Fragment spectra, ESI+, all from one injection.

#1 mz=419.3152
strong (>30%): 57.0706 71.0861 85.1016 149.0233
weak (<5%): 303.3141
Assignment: By mass alone: 85.1016 C6H13+, 71.0861 C5H11+. Elutes at 1047 s.

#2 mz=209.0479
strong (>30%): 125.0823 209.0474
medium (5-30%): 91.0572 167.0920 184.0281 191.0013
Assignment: No annotation. Elutes at 1047 s.

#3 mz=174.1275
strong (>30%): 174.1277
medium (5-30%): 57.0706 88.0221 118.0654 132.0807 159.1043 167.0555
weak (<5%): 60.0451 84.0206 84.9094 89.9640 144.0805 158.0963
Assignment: Tentatively 2,2,4-Trimethyl-1,2-dihydroquinoline, CC1=CC(C)(C)Nc2ccccc21 or a related isomer (C12H15N, [M+H]+). Confidence 0.68. Elutes at 1072 s.
Assigned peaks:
- 174.1277: C12H16N+ precursor
- 159.1043: C11H13N+•
- 158.0963: C11H12N+ loss of CH4
- 144.0805: C10H10N+ loss of C2H6
- 132.0807: C9H10N+ loss of C3H6
- 118.0654: C8H8N+ loss of C4H8
- 57.0706: C4H9+ loss of C8H7N
Structure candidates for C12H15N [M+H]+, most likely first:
- 2,2,4-Trimethyl-1,2-dihydroquinoline, CC1=CC(C)(C)Nc2ccccc21 (0.40)
- not listed (0.60)

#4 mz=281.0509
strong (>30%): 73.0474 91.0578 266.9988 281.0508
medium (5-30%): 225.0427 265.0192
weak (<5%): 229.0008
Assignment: Reads as siloxane background ion. Confidence 0.95. Elutes at 1056 s.

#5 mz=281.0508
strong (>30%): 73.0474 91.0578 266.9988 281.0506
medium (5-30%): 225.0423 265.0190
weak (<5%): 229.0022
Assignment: Reads as siloxane background ion. Confidence 0.95. Elutes at 1077 s.

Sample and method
Source: Bacillus subtilis
Mass spectrometer: Q Exactive HF
Sample: method: native metabolomics, Q Exactive HF; treatment: monoculture
Data set: 20220712- Native metabolomics
